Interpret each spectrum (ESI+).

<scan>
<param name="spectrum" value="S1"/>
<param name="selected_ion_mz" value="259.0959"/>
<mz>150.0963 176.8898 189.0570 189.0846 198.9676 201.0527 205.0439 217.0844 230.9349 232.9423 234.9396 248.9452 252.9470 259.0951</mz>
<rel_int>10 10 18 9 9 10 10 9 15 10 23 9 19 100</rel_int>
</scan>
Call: Best ion formula, uncertain: C15H15O4+. A better scan would help confirm this. Retention time: 9.6 min.

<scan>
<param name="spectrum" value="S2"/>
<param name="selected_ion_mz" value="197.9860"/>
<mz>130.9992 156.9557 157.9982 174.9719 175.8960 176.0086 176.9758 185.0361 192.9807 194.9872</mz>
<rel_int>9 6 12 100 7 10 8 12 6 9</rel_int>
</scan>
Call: Reads as inorganic or metal-containing ion. Retention time: 8.8 min.

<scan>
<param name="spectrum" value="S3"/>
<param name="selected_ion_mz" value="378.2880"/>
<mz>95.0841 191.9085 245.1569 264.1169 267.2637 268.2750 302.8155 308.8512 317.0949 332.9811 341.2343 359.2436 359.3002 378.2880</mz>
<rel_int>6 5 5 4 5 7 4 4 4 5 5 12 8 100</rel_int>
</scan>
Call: Not annotated. Retention time: 10.4 min.

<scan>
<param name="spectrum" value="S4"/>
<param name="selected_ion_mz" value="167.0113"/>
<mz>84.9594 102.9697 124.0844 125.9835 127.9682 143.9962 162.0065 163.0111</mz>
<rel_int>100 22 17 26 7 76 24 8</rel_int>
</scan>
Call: Reads as inorganic or metal-containing ion. Retention time: 8.7 min.

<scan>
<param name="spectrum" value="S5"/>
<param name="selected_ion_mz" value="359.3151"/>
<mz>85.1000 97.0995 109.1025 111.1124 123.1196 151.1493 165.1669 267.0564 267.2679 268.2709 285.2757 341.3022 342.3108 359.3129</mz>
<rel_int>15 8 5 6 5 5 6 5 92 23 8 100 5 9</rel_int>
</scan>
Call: Likely formula C21H42O4 ([M+H]+, ion C21H43O4+). A better scan would help confirm this. Retention time: 10.4 min.
Peak formulas, by exact mass: 85.1000: C6H13+ | 151.1493: C11H19+ | 267.2679: C18H35O+ (C3H8O3 lost) | 341.3022: C21H41O3+ (H2O lost) | 359.3129: precursor

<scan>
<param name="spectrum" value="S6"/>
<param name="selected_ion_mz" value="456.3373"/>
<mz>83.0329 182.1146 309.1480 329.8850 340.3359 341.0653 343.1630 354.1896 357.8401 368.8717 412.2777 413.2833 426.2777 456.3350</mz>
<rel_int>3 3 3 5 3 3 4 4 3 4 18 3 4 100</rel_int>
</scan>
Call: Likely formula C31H42N3 ([M]+, ion C31H42N3+). Retention time: 8.6 min.

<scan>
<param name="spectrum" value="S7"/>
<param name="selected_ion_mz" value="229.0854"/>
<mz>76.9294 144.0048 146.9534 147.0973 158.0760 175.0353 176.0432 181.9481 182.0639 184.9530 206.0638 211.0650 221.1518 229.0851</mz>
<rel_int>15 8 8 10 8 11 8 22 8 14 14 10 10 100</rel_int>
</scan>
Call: Ion formula C14H13O3+; adduct and structure open. A better scan would help confirm this. Retention time: 8.7 min.

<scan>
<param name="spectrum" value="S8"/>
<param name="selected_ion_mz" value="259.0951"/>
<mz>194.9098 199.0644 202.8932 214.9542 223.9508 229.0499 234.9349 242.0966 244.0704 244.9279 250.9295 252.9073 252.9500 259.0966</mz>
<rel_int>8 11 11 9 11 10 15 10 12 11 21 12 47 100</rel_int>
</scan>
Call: Best ion formula, uncertain: C15H15O4+. A better scan would help confirm this. Much of the strong signal is not assigned to this ion. Retention time: 9.6 min.

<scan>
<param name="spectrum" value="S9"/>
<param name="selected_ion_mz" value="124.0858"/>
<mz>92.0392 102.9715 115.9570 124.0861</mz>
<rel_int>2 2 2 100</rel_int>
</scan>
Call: Best ion formula, uncertain: C6H10N3+. A better scan would help confirm this. Retention time: 10.7 min.

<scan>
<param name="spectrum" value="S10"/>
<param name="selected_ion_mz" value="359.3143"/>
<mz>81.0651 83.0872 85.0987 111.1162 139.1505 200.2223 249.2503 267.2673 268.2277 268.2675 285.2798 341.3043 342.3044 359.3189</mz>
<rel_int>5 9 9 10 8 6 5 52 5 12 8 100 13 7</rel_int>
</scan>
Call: Probably MG 18:0, C21H42O4, as [M+H]+. A better scan would help confirm this. Retention time: 10.4 min.
Peak formulas, by exact mass: 111.1162: C8H15+ | 267.2673: C18H35O+ (C3H8O3 lost) | 285.2798: C18H37O2+ (C3H6O2 lost) | 341.3043: C21H41O3+ (H2O lost) | 359.3189: precursor

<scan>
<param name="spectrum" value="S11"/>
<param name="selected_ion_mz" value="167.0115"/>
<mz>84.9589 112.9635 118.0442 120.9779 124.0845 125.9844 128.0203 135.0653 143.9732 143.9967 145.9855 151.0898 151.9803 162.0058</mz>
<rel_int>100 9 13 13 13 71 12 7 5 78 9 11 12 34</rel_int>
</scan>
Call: Likely calcium adduct ion: CaC5H7N2O2+. A better scan would help confirm this. Retention time: 8.7 min.

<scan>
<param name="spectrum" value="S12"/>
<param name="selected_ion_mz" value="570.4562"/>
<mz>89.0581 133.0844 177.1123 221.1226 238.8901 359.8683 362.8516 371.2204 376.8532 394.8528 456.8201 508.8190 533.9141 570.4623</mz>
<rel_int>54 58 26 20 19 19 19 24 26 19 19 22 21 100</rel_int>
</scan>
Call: Best ion formula, uncertain: C29H64NO9+. The call may need more than this one scan. Much of the strong signal is not assigned to this ion. Retention time: 8.8 min.

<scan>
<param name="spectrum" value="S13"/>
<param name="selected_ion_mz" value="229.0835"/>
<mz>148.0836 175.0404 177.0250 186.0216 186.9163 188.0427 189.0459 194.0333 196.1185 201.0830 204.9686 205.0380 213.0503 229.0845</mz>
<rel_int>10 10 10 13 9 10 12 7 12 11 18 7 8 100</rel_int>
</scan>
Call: Ion formula C14H13O3+; adduct and structure open. A better scan would help confirm this. Retention time: 9.3 min.

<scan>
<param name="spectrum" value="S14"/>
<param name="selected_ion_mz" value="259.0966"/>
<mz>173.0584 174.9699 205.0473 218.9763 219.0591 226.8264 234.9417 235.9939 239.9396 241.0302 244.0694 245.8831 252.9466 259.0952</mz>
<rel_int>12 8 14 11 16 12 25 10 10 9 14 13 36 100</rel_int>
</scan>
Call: Best ion formula, uncertain: C15H15O4+. Much of the strong signal is not assigned to this ion. Retention time: 9.1 min.

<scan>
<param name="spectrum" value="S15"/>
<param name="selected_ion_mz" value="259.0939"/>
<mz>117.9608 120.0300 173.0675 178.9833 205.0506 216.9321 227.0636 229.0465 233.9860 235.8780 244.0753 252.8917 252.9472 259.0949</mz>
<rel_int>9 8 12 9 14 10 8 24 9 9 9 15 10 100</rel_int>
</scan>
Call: Best ion formula, uncertain: C13H16NaO4+. Retention time: 10.0 min.

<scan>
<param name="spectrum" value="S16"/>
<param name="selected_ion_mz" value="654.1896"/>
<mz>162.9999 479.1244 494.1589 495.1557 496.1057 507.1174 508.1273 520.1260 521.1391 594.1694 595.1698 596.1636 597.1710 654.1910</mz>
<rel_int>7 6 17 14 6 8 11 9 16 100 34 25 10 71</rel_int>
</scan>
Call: Precursor loses C2H4O2 to 594.1694, C6H10O4 to 508.1273. Retention time: 10.2 min.

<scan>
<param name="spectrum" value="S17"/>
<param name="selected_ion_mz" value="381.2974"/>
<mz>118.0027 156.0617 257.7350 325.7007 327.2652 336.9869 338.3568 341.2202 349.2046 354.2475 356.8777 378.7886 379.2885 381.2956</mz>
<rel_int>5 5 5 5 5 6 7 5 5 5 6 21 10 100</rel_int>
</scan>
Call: Ion formula C21H42NaO4+; adduct and structure open. This ion alone may not settle the call. Retention time: 10.4 min.

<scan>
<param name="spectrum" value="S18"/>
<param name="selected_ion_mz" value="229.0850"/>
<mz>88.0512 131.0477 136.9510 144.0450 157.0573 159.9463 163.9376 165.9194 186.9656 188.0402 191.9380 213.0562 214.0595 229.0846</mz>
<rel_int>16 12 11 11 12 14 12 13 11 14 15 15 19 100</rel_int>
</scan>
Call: Ion formula C14H13O3+; adduct and structure open. A better scan would help confirm this. Much of the strong signal is not assigned to this ion. Retention time: 8.7 min.

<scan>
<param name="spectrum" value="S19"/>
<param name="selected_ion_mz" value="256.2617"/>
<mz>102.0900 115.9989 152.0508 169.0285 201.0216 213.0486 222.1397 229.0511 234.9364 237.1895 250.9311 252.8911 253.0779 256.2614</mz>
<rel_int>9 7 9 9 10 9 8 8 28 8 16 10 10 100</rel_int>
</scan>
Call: Best ion formula, uncertain: C16H34NO+. A better scan would help confirm this. Retention time: 9.1 min.

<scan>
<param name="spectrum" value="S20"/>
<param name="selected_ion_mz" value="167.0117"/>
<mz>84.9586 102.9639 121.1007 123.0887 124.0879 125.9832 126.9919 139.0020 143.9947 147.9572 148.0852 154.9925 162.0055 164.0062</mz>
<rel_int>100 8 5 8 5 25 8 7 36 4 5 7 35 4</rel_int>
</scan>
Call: Likely calcium adduct ion: CaC5H7N2O2+. A better scan would help confirm this. Retention time: 9.2 min.

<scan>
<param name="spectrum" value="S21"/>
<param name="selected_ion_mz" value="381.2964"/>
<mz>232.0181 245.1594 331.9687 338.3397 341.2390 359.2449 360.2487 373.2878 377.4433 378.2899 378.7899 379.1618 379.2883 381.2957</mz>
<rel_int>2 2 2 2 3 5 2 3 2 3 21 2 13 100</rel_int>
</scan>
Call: Ion formula C21H42NaO4+; adduct and structure open. This ion alone may not settle the call. Retention time: 10.4 min.

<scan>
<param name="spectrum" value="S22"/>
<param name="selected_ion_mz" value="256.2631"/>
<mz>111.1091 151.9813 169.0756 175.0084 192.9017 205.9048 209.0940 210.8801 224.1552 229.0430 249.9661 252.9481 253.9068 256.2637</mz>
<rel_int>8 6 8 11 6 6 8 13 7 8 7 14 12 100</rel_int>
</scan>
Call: Best ion formula, uncertain: C16H34NO+. A better scan would help confirm this. Retention time: 10.6 min.

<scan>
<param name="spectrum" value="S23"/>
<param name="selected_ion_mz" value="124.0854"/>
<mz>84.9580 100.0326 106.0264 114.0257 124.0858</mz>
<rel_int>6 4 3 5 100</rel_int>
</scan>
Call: Reads as inorganic or metal-containing ion. A better scan would help confirm this. Retention time: 9.5 min.

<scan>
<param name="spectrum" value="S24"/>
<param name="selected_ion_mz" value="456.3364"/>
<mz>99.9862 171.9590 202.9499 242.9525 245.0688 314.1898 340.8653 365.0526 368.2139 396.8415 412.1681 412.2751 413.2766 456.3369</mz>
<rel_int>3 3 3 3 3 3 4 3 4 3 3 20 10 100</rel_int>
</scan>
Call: Best ion formula, uncertain: C31H42N3+. Retention time: 8.6 min.

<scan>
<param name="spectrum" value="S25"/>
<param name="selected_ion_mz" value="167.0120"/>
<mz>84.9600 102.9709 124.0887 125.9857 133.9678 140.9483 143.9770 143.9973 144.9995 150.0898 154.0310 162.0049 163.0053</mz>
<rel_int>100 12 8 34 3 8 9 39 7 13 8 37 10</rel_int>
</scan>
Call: Reads as inorganic or metal-containing ion. Retention time: 9.2 min.

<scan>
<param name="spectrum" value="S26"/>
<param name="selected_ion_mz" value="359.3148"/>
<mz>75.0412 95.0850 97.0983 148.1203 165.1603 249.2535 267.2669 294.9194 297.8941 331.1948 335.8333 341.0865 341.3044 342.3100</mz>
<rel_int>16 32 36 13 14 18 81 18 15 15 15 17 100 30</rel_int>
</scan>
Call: Likely formula C21H42O4 ([M+H]+, ion C21H43O4+). Retention time: 10.4 min.

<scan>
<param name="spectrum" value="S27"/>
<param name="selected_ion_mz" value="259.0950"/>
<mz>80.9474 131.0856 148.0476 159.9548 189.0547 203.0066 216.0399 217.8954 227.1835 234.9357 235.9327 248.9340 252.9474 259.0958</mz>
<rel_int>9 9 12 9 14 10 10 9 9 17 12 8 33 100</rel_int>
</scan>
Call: Best ion formula, uncertain: C15H15O4+. A better scan would help confirm this. Retention time: 9.6 min.

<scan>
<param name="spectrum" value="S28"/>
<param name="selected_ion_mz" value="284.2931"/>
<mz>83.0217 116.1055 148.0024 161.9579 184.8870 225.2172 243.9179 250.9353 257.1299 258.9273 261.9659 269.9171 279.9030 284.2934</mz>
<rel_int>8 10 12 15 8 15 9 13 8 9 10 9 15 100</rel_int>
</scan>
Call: Best ion formula, uncertain: C18H38NO+. A better scan would help confirm this. Retention time: 10.3 min.

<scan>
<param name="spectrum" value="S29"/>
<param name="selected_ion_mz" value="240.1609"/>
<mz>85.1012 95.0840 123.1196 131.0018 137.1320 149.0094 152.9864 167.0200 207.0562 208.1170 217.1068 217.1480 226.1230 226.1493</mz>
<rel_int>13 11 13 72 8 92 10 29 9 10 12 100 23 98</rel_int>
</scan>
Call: Fragments with one fitting formula: 85.1012 C6H13+. Retention time: 10.4 min.

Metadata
Species: Citrus sinensis
Acquired on: maXis 4G
Preparation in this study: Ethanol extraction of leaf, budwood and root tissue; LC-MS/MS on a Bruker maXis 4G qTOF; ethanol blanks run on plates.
Genotype: rootstock Swingle
Material: Roots
Disease rating: 3
Setting: orchard grove
Strain: Valencia scion
Extract: ethanol
Title: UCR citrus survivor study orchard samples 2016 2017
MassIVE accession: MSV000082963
